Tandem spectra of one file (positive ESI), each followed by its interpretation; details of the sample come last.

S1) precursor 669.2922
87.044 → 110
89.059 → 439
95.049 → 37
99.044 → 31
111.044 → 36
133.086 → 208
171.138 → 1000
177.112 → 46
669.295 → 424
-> Small ions: 171.138 C10H19O2+, 133.086 C6H13O3+, 89.059 C4H9O2+, 87.044 C4H7O2+. No confident formula. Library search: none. Retention 8.6 min.

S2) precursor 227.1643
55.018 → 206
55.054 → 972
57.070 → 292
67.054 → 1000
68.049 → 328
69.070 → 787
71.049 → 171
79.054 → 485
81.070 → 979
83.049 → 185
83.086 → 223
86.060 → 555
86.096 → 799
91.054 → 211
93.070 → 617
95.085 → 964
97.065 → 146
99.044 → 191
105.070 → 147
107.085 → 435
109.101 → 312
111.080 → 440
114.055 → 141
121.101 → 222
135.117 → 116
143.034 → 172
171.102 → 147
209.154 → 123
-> Losses from the precursor: H2O to 209.154, C4H8 to 171.102. Small ions: 171.102 C9H15O3+, 135.117 C10H15+, 121.101 C9H13+, 111.080 C7H11O+, 109.101 C8H13+, 107.085 C8H11+, 99.044 C5H7O2+, 97.065 C6H9O+, 95.085 C7H11+, 93.070 C7H9+, 83.086 C6H11+, 83.049 C5H7O+, 81.070 C6H9+, 79.054 C6H7+, 71.049 C4H7O+, 69.070 C5H9+, 67.054 C5H7+, 57.070 C4H9+, 55.054 C4H7+, 55.018 C3H3O+. No confident formula. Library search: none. Retention 8.6 min.

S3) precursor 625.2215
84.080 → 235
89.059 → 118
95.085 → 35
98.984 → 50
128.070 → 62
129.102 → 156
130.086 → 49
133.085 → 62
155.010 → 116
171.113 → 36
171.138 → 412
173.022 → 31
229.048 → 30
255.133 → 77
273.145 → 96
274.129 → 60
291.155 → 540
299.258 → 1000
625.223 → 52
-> Small ions: 89.059 C4H9O2+, 84.080 C5H10N+. Ranked ion formulas (unconfirmed): C23H37N4O16+ (score 0.23, explains 92%). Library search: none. Retention 8.7 min.

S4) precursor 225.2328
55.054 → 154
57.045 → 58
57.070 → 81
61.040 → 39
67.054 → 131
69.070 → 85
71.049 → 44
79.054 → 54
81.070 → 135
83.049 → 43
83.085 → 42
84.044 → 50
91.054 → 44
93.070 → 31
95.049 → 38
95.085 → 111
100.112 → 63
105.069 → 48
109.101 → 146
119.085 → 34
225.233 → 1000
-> Ion formula probably C14H29N2+. Retention 8.7 min.
Peaks: m/z 225.233 C14H29N2+ (precursor); m/z 119.085 C9H11+; m/z 109.101 C8H13+; m/z 105.069 C8H9+; m/z 100.112 C6H14N+; m/z 95.085 C7H11+; m/z 93.070 C7H9+; m/z 91.054 C7H7+; m/z 83.085 C6H11+; m/z 81.070 C6H9+; m/z 79.054 C6H7+; m/z 69.070 C5H9+; m/z 67.054 C5H7+; m/z 57.070 C4H9+; m/z 57.045 C2H5N2+; m/z 55.054 C4H7+

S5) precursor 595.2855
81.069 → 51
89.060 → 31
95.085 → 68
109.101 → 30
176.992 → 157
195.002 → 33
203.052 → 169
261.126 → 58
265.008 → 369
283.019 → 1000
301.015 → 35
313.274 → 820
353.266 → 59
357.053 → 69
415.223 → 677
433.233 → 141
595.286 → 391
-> Probably LPI 16:0, C25H49O12P, as [M+Na]+. Retention 8.8 min.
Peaks: m/z 595.286 C25H49NaO12P+ (precursor); m/z 433.233 C19H39NaO7P+; m/z 415.223 C19H37NaO6P+; m/z 353.266 C19H38NaO4+; m/z 313.274 C19H37O3+; m/z 283.019 C6H13NaO9P+; m/z 265.008 C6H11NaO8P+; m/z 261.126 C19H17O+; m/z 203.052 C6H12NaO6+; m/z 176.992 C3H7NaO5P+; m/z 95.085 C7H11+; m/z 81.069 C6H9+

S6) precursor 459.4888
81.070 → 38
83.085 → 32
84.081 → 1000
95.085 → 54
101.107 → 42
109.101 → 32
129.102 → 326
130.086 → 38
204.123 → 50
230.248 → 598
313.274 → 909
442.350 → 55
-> The ion at 230.248 would be the monomer if this is a proton-bound dimer. Small ions: 129.102 C6H13N2O+, 95.085 C7H11+, 84.081 C5H10N+. No confident formula. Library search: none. Retention 8.8 min.

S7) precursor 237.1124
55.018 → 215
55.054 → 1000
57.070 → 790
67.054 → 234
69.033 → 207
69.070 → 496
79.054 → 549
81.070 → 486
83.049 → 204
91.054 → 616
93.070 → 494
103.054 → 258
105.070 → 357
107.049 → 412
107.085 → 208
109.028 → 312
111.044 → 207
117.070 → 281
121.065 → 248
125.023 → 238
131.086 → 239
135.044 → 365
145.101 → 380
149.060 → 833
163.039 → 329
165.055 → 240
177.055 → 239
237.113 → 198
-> C13H17O4+; most likely C13H16O4 as [M+H]+. No structure assigned. Retention 8.8 min.
Peaks: m/z 237.113 C13H17O4+ (precursor); m/z 177.055 C10H9O3+; m/z 165.055 C9H9O3+; m/z 163.039 C9H7O3+; m/z 149.060 C9H9O2+; m/z 145.101 C11H13+; m/z 135.044 C8H7O2+; m/z 131.086 C10H11+; m/z 125.023 C6H5O3+; m/z 121.065 C8H9O+; m/z 117.070 C9H9+; m/z 111.044 C6H7O2+; m/z 109.028 C6H5O2+; m/z 107.085 C8H11+; m/z 107.049 C7H7O+; m/z 105.070 C8H9+; m/z 103.054 C8H7+; m/z 93.070 C7H9+; m/z 91.054 C7H7+; m/z 83.049 C5H7O+; m/z 81.070 C6H9+; m/z 79.054 C6H7+; m/z 69.070 C5H9+; m/z 69.033 C4H5O+; m/z 67.054 C5H7+; m/z 57.070 C4H9+; m/z 55.054 C4H7+; m/z 55.018 C3H3O+

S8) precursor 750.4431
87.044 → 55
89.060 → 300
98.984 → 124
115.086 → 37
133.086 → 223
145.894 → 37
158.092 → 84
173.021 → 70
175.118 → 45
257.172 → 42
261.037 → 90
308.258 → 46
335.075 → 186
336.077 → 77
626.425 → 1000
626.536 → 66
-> Small ions: 158.092 C6H12N3O2+, 133.086 C6H13O3+, 89.060 C4H9O2+, 87.044 C4H7O2+. No confident formula. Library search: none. Retention 8.8 min.

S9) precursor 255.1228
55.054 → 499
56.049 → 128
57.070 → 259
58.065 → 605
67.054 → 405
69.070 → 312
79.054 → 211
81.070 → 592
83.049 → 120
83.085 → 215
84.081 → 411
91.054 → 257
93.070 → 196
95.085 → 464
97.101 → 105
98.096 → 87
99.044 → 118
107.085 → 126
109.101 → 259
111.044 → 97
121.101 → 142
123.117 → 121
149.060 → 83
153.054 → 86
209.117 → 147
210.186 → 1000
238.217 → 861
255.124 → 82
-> Losses from the precursor: CH2O2 to 209.117, C6H10O5 to 93.070. Small ions: 123.117 C9H15+, 121.101 C9H13+, 111.044 C6H7O2+, 109.101 C8H13+, 107.085 C8H11+, 99.044 C5H7O2+, 98.096 C6H12N+, 97.101 C7H13+, 95.085 C7H11+, 93.070 C7H9+, 91.054 C7H7+, 84.081 C5H10N+, 83.085 C6H11+, 83.049 C5H7O+, 81.070 C6H9+, 79.054 C6H7+, 69.070 C5H9+, 67.054 C5H7+, 58.065 C3H8N+, 57.070 C4H9+, 56.049 C3H6N+, 55.054 C4H7+. No confident formula. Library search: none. Retention 8.9 min.

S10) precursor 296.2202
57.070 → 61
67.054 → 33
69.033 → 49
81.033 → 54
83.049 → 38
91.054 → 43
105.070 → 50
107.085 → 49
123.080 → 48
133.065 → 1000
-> Ion formula probably C15H31NNaO3+. This ion alone may not settle the call. Retention 8.9 min.

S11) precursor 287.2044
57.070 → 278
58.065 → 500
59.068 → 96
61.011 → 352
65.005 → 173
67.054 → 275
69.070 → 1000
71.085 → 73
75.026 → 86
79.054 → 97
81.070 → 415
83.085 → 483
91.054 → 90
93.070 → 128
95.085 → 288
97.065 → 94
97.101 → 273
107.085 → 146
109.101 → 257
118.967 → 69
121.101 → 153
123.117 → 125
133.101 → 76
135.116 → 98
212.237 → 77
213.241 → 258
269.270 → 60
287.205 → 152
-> Small ions: 123.117 C9H15+, 109.101 C8H13+, 97.101 C7H13+, 97.065 C6H9O+, 95.085 C7H11+, 83.085 C6H11+, 81.070 C6H9+, 79.054 C6H7+, 71.085 C5H11+, 69.070 C5H9+, 67.054 C5H7+, 58.065 C3H8N+, 57.070 C4H9+. No confident formula. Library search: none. Retention 8.9 min.

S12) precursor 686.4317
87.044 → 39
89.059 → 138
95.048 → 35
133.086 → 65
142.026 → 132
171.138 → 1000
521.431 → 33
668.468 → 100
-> C32H64NO14+; most likely C32H60O14 as [M+NH4]+. No structure assigned. Retention 8.9 min.
Possible structures for C32H60O14 [M+NH4]+ (probability): CCCCCCCC(=O)OCCOCCOCCOCCOCCOCCOCCOCCOCCOC(=O)CCCCC(=O)O, p=12%; CCCCC(CC)C(=O)OCCOCCOCCOCCOCCOCCOCCOCCOCCOC(=O)CCCCC(=O)O, p=4%; not listed, p=84%
Peaks: m/z 171.138 C10H19O2+; m/z 142.026 C6H6O4+•; m/z 133.086 C6H13O3+; m/z 89.059 C4H9O2+

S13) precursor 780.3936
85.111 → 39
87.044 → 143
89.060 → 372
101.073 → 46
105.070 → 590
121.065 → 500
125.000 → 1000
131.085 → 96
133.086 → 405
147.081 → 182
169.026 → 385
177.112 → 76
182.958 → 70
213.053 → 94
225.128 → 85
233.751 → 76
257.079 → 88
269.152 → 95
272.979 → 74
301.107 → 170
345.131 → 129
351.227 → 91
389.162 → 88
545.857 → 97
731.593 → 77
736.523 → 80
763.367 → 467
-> Losses from the precursor: NH3 to 763.367. Small ions: 133.086 C6H13O3+, 131.085 C10H11+, 121.065 C8H9O+, 105.070 C8H9+, 89.060 C4H9O2+, 87.044 C4H7O2+. No confident formula. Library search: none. Retention 8.9 min.

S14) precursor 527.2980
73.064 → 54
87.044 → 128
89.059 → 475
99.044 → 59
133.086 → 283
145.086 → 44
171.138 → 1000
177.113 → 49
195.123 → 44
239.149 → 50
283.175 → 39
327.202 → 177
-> Ranked ion formulas (unconfirmed): C24H48O10P+ (score 0.56, explains 96%); C26H43N2O9+ (score 0.30, explains 96%). Top candidate: [M+H]+ of C24H47O10P. Under C24H48O10P+: peaks explained: 239.149 C10H23O6+, 195.123 C8H19O5+, 177.113 C8H17O4+, 171.138 C10H19O2+, 145.086 C7H13O3+, 133.086 C6H13O3+, 99.044 C5H7O2+, 89.059 C4H9O2+, 87.044 C4H7O2+, 73.064 C4H9O+. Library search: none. Retention 8.9 min.

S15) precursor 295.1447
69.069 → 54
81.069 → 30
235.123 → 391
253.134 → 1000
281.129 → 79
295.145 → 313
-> C18H19N2O2+; most likely C18H18N2O2 as [M+H]+. No structure assigned. Retention 8.9 min.
Peaks: m/z 295.145 C18H19N2O2+ (precursor); m/z 281.129 C17H17N2O2+; m/z 253.134 C16H17N2O+; m/z 235.123 C16H15N2+; m/z 69.069 C5H9+

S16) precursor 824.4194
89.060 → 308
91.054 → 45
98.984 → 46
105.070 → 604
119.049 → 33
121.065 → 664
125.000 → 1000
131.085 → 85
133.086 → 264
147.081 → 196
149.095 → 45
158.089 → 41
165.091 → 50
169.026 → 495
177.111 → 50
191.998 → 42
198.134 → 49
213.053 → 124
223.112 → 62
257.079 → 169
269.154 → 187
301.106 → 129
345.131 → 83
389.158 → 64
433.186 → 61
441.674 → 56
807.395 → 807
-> Small ions: 133.086 C6H13O3+, 131.085 C10H11+, 121.065 C8H9O+, 105.070 C8H9+, 89.060 C4H9O2+. No confident formula. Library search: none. Retention 8.9 min.

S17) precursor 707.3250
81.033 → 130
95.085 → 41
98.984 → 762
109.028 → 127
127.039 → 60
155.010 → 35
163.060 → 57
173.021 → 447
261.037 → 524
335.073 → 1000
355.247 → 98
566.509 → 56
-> Small ions: 127.039 C6H7O3+, 109.028 C6H5O2+, 81.033 C5H5O+. Ranked ion formulas (unconfirmed): C34H52NaO14+ (score 0.26, explains 94%). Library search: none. Retention 9.0 min.

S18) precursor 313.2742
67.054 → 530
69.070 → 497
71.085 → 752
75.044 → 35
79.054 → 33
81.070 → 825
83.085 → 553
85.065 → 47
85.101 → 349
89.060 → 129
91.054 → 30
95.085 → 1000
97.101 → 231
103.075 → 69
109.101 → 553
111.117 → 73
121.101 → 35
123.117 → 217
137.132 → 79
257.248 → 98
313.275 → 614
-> Tentatively the lipid MG 16:0 (C19H38O4, [M+H-H2O]+). Retention 9.0 min.
Peaks: m/z 313.275 C19H37O3+ (precursor); m/z 257.248 C16H33O2+; m/z 137.132 C10H17+; m/z 123.117 C9H15+; m/z 111.117 C8H15+; m/z 109.101 C8H13+; m/z 103.075 C5H11O2+; m/z 97.101 C7H13+; m/z 95.085 C7H11+; m/z 85.101 C6H13+; m/z 85.065 C5H9O+; m/z 83.085 C6H11+; m/z 81.070 C6H9+; m/z 71.085 C5H11+; m/z 69.070 C5H9+; m/z 67.054 C5H7+

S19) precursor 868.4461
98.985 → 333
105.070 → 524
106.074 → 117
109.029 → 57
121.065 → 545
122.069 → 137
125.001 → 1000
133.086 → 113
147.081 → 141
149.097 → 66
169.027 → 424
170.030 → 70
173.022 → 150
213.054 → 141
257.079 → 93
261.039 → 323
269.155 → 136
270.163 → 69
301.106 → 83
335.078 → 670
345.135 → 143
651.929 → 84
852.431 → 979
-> Small ions: 149.097 C10H13O+, 133.086 C6H13O3+, 109.029 C6H5O2+, 105.070 C8H9+. No confident formula. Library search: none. Retention 9.0 min.

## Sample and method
Sample origin: Streptomyces coelicolor
MS platform: Orbitrap ID-X
Sample metadata: extract: butanol; method: Orbitrap ID-X LC-MS/MS
Project: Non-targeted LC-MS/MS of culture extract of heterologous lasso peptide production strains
